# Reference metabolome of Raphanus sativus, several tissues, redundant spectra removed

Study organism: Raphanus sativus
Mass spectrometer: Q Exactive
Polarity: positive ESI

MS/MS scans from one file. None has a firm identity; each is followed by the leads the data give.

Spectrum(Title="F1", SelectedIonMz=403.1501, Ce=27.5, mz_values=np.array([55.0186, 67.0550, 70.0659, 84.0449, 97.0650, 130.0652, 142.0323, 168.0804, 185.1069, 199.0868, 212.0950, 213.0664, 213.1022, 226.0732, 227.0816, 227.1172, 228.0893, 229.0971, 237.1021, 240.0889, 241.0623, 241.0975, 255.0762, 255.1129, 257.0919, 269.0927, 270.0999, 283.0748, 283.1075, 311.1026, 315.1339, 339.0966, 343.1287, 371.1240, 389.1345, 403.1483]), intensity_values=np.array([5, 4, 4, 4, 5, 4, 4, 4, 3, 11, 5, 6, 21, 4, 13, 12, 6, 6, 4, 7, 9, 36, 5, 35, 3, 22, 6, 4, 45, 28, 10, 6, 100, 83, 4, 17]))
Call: Ion C20H23N2O7+, likely [M+H]+ of C20H22N2O7; structure open. Confidence 0.90.
Assigned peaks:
55.0186: C3H3O+
70.0659: C4H8N+
97.0650: C6H9O+
130.0652: C9H8N+
199.0868: C12H11N2O+
213.0664: C12H9N2O2+
213.1022: C13H13N2O+
227.0816: C13H11N2O2+
229.0971: C13H13N2O2+
237.1021: C15H13N2O+
241.0623: C13H9N2O3+
241.0975: C14H13N2O2+
255.0762: C14H11N2O3+
255.1129: C15H15N2O2+
269.0927: C15H13N2O3+
283.1075: C16H15N2O3+
311.1026: C17H15N2O4+ (loss of C3H8O3)
315.1339: C17H19N2O4+ (loss of C3H4O3)
343.1287: C18H19N2O5+ (loss of C2H4O2)
371.1240: C19H19N2O6+ (loss of CH4O)
403.1483: C20H23N2O7+ precursor

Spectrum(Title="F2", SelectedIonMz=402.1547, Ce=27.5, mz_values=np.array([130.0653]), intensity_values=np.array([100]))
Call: Tentative composition C21H24NO7+. Confidence 0.60.
Assigned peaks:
130.0653: C9H8N+

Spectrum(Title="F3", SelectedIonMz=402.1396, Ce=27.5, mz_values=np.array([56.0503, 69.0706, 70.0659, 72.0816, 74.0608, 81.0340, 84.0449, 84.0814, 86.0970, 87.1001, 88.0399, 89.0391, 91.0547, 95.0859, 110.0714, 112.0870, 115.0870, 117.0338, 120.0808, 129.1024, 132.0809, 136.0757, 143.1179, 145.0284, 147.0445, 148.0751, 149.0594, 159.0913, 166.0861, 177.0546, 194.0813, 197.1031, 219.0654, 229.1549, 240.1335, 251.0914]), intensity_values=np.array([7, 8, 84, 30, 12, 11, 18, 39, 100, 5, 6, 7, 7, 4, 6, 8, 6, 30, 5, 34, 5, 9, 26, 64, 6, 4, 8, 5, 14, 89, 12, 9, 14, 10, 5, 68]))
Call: Tentative composition C17H24NO10+. Confidence 0.81.
Assigned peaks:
69.0706: C5H9+
81.0340: C5H5O+
89.0391: C7H5+
91.0547: C7H7+
95.0859: C7H11+
117.0338: C8H5O+
145.0284: C9H5O2+
147.0445: C9H7O2+
149.0594: C9H9O2+
166.0861: C9H12NO2+
177.0546: C10H9O3+
194.0813: C10H12NO3+
197.1031: C7H17O6+
219.0654: C12H11O4+
251.0914: C13H15O5+

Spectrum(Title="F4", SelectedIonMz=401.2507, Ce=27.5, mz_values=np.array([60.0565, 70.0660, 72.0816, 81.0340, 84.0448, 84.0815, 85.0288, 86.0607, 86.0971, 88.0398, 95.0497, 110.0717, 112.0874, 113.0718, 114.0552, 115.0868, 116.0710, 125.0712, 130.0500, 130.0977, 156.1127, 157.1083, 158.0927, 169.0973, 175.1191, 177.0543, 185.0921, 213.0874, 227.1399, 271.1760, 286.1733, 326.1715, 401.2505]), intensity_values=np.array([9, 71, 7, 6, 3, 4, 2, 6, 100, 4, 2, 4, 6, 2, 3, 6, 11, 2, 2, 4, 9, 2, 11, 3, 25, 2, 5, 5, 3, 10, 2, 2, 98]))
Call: Tentative composition C17H33N6O5+. Confidence 0.57.
Assigned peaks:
70.0660: C4H8N+
72.0816: C4H10N+
81.0340: C5H5O+
86.0607: C4H8NO+
86.0971: C5H12N+
112.0874: C5H10N3+
115.0868: C5H11N2O+
116.0710: C5H10NO2+
156.1127: C7H14N3O+
158.0927: C6H12N3O2+
175.1191: C6H15N4O2+
185.0921: C8H13N2O3+
213.0874: C9H13N2O4+
401.2505: C17H33N6O5+ precursor

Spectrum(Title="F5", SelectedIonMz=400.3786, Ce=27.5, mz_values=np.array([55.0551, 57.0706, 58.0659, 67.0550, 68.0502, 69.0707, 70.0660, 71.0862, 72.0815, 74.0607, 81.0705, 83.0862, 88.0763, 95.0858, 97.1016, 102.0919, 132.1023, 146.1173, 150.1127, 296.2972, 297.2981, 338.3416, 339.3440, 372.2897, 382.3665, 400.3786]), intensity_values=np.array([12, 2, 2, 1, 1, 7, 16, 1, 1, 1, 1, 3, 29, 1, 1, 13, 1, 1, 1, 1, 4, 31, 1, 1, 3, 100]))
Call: Ion C24H50NO3+, likely [M+H]+ of C24H49NO3; structure open. Likely class: Organonitrogen compounds. Confidence 0.73.
Chance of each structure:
34% CCCCCCCCC=CCCCCCCCCN(CCO)CCOCCO as [M+H]+
4% tris(2-hydroxyethyl)-[(Z)-octadec-9-enyl]azanium, CCCCCCCCC=CCCCCCCCC[N+](CCO)(CCO)CCO as [M]+
62% not listed
Assigned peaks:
55.0551: C4H7+
57.0706: C4H9+
58.0659: C3H8N+
69.0707: C5H9+
70.0660: C4H8N+
83.0862: C6H11+
88.0763: C4H10NO+
97.1016: C7H13+
102.0919: C5H12NO+
338.3416: C22H44NO+ (loss of C2H6O2)
400.3786: C24H50NO3+ precursor

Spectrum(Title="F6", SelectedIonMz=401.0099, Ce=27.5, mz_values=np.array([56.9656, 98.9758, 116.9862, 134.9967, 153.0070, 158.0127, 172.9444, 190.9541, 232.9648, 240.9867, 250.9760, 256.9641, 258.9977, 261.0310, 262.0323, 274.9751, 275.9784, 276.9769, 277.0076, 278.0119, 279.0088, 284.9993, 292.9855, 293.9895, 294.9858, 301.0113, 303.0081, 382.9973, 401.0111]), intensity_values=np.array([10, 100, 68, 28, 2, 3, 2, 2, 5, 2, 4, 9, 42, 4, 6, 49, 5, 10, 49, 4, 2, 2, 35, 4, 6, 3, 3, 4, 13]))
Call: Likely calcium adduct ion: CaC13H15NO9S+. Confidence 0.72.

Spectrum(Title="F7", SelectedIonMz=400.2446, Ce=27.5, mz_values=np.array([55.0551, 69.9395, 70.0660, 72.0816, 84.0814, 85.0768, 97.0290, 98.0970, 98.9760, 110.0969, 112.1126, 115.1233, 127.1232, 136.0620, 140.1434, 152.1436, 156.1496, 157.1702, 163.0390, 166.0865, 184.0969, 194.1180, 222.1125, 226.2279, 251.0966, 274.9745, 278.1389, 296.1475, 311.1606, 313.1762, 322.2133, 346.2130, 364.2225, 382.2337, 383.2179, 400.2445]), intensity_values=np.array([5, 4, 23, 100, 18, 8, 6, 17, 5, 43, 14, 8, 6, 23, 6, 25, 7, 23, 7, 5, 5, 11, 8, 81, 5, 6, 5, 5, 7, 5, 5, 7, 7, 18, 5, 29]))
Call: Fragments with one fitting formula: 157.1702 C9H21N2+, 156.1496 C8H18N3+, 152.1436 C10H18N+, 140.1434 C9H18N+, 136.0620 C5H6N5+, 127.1232 C7H15N2+, 115.1233 C6H15N2+, 112.1126 C7H14N+, 110.0969 C7H12N+, 98.0970 C6H12N+, 97.0290 C5H5O2+, 84.0814 C5H10N+. Often a marker: 136.0620 (protonated adenine), 84.0814 (lysine or pipecolate immonium); isomers are possible.

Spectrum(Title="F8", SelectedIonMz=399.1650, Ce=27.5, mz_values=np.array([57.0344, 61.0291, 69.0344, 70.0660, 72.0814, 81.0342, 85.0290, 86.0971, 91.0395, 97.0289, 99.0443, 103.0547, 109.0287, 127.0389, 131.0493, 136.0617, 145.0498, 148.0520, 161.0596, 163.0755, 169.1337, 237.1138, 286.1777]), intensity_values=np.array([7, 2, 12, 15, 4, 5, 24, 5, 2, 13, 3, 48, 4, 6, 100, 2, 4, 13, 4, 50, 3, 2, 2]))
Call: Fragments with one fitting formula: 127.0389 C6H7O3+, 103.0547 C8H7+, 97.0289 C5H5O2+, 86.0971 C5H12N+, 85.0290 C4H5O2+, 81.0342 C5H5O+.

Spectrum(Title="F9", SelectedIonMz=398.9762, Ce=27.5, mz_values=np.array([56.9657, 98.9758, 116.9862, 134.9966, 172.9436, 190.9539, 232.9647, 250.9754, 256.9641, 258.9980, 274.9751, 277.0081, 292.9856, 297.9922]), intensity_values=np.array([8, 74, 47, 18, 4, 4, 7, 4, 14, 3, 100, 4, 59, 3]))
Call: Reads as inorganic or metal-containing ion. Confidence 0.80.

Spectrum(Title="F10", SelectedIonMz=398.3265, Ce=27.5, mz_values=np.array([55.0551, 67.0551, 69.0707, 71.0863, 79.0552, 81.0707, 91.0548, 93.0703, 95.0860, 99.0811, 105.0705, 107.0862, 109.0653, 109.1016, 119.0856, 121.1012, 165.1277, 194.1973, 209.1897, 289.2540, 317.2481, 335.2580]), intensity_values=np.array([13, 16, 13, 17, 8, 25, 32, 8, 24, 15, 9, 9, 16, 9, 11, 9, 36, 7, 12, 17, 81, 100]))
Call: Ion C23H44NO4+, likely [M+NH4]+ of C23H40O4; structure open. Confidence 0.81.
Assigned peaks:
55.0551: C4H7+
67.0551: C5H7+
69.0707: C5H9+
71.0863: C5H11+
79.0552: C6H7+
81.0707: C6H9+
91.0548: C7H7+
93.0703: C7H9+
95.0860: C7H11+
99.0811: C6H11O+
105.0705: C8H9+
107.0862: C8H11+
109.0653: C7H9O+
109.1016: C8H13+
119.0856: C9H11+
121.1012: C9H13+
165.1277: C11H17O+
209.1897: C14H25O+
289.2540: C20H33O+
317.2481: C21H33O2+ (loss of C2H11NO2)
335.2580: C21H35O3+ (loss of C2H9NO)

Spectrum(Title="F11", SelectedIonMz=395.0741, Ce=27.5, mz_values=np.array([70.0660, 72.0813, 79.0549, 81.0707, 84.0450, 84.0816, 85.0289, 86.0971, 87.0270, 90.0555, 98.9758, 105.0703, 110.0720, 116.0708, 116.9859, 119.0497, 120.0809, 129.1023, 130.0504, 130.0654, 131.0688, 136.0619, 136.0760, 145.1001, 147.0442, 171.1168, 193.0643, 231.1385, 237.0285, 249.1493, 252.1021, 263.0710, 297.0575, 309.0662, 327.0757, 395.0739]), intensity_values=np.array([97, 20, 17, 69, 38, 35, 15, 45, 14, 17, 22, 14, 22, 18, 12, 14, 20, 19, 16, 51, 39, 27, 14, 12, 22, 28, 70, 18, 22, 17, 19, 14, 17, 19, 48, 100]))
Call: Fragments with one fitting formula: 171.1168 C13H15+, 136.0760 C8H10NO+, 136.0619 C5H6N5+, 130.0654 C9H8N+, 130.0504 C5H8NO3+, 129.1023 C6H13N2O+, 120.0809 C8H10N+, 116.0708 C5H10NO2+, 110.0720 C5H8N3+, 105.0703 C8H9+, 90.0555 C3H8NO2+, 85.0289 C4H5O2+, 84.0450 C4H6NO+, 79.0549 C6H7+, 72.0813 C4H10N+. Often a marker: 136.0619 (protonated adenine), 130.0654 (indole methylene), 120.0809 (phenylalanine immonium); isomers are possible.

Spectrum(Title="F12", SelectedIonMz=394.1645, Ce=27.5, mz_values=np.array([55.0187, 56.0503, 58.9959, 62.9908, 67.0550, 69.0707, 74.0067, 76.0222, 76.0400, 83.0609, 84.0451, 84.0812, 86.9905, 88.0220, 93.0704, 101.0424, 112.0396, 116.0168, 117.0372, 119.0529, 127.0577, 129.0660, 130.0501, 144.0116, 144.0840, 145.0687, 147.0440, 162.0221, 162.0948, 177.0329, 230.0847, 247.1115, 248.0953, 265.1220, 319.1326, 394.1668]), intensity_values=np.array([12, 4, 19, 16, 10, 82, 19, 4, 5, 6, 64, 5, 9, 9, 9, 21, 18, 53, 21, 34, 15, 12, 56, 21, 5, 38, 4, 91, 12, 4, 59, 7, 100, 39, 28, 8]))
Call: [M+H]+ of C15H27N3O7S; a weak lead is NC(CCC(=O)NC(CSCCCCCO)C(=O)NCC(=O)O)C(=O)O or something close to it. Likely class: Carboxylic acids and derivatives. Confidence 0.51.
Chance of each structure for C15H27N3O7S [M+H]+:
11% NC(CCC(=O)NC(CSCCCCCO)C(=O)NCC(=O)O)C(=O)O
6% CCCC(O)CSCC(NC(=O)CCC(N)C(=O)O)C(=O)NCC(=O)O
83% not listed
Assigned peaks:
55.0187: C3H3O+
56.0503: C3H6N+
58.9959: C2H3S+
62.9908: CH3OS+
67.0550: C5H7+
69.0707: C5H9+
74.0067: C2H4NS+
76.0222: C2H6NS+
76.0400: C2H6NO2+
83.0609: C4H7N2+
84.0451: C4H6NO+
84.0812: C5H10N+
86.9905: C3H3OS+
88.0220: C3H6NS+
93.0704: C7H9+
101.0424: C5H9S+
112.0396: C5H6NO2+
116.0168: C4H6NOS+
117.0372: C5H9OS+
119.0529: C5H11OS+
127.0577: C7H11S+
129.0660: C5H9N2O2+
130.0501: C5H8NO3+
144.0116: C5H6NO2S+
144.0840: C7H14NS+
145.0687: C7H13OS+
162.0221: C5H8NO3S+
162.0948: C7H16NOS+
177.0329: C5H9N2O3S+
230.0847: C10H16NO3S+
247.1115: C10H19N2O3S+
248.0953: C10H18NO4S+
265.1220: C10H21N2O4S+
319.1326: C13H23N2O5S+ (loss of C2H5NO2)
394.1668: C15H28N3O7S+ precursor

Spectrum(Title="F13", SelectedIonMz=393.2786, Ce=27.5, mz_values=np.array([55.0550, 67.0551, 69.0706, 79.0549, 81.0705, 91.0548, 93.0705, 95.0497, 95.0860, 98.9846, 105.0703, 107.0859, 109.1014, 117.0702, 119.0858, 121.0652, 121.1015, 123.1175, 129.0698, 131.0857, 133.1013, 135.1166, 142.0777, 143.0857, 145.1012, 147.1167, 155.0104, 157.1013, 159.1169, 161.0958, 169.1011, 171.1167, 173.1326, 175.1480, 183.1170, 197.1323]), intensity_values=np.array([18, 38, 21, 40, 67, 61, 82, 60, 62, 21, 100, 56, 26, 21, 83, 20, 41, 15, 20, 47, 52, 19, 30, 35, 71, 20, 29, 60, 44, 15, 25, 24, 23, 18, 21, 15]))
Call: Ion C27H37O2+, likely [M+H]+ of C27H36O2; structure open. Likely class: Prenol lipids. Confidence 0.74.
Chance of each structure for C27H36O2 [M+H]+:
37% 3-hydroxy-10'-apo-alpha-carotenal, CC(C=CC=O)=CC=CC=C(C)C=CC=C(C)C=CC1C(C)=CC(O)CC1(C)C
63% not listed
Assigned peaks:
55.0550: C4H7+
67.0551: C5H7+
69.0706: C5H9+
79.0549: C6H7+
81.0705: C6H9+
91.0548: C7H7+
93.0705: C7H9+
95.0497: C6H7O+
95.0860: C7H11+
105.0703: C8H9+
107.0859: C8H11+
109.1014: C8H13+
117.0702: C9H9+
119.0858: C9H11+
121.0652: C8H9O+
121.1015: C9H13+
123.1175: C9H15+
129.0698: C10H9+
131.0857: C10H11+
133.1013: C10H13+
135.1166: C10H15+
142.0777: C11H10+•
143.0857: C11H11+
145.1012: C11H13+
147.1167: C11H15+
157.1013: C12H13+
159.1169: C12H15+
161.0958: C11H13O+
169.1011: C13H13+
171.1167: C13H15+
173.1326: C13H17+
175.1480: C13H19+
183.1170: C14H15+
197.1323: C15H17+

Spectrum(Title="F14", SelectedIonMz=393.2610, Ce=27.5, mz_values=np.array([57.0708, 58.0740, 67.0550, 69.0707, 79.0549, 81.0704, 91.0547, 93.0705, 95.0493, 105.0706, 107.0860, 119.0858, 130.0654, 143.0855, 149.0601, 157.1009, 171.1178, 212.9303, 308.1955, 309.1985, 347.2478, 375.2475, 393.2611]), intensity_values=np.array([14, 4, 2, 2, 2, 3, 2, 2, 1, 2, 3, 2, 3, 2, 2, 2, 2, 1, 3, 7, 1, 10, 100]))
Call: Tentative composition C21H38NaO5+. Confidence 0.68.
Assigned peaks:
57.0708: C4H9+
67.0550: C5H7+
69.0707: C5H9+
79.0549: C6H7+
81.0704: C6H9+
91.0547: C7H7+
93.0705: C7H9+
95.0493: C6H7O+
105.0706: C8H9+
107.0860: C8H11+
119.0858: C9H11+
143.0855: C11H11+
149.0601: C9H9O2+
157.1009: C12H13+
171.1178: C13H15+
393.2611: C21H38NaO5+ precursor

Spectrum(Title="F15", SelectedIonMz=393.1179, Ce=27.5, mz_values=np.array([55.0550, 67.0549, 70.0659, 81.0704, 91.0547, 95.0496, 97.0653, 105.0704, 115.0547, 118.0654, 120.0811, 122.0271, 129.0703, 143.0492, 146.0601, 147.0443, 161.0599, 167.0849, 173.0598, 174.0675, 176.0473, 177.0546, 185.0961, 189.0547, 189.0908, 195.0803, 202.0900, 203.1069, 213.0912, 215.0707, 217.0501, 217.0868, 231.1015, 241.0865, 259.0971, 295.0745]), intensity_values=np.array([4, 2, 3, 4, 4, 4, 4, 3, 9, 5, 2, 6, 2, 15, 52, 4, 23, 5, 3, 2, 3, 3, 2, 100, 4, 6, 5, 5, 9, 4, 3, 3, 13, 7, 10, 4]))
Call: Tentative composition C19H21O9+. Confidence 0.59.
Assigned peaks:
55.0550: C4H7+
81.0704: C6H9+
91.0547: C7H7+
95.0496: C6H7O+
115.0547: C9H7+
143.0492: C10H7O+
161.0599: C10H9O2+
189.0547: C11H9O3+
195.0803: C14H11O+
203.1069: C13H15O2+
213.0912: C14H13O2+
215.0707: C13H11O3+
231.1015: C14H15O3+
241.0865: C15H13O3+
259.0971: C15H15O4+
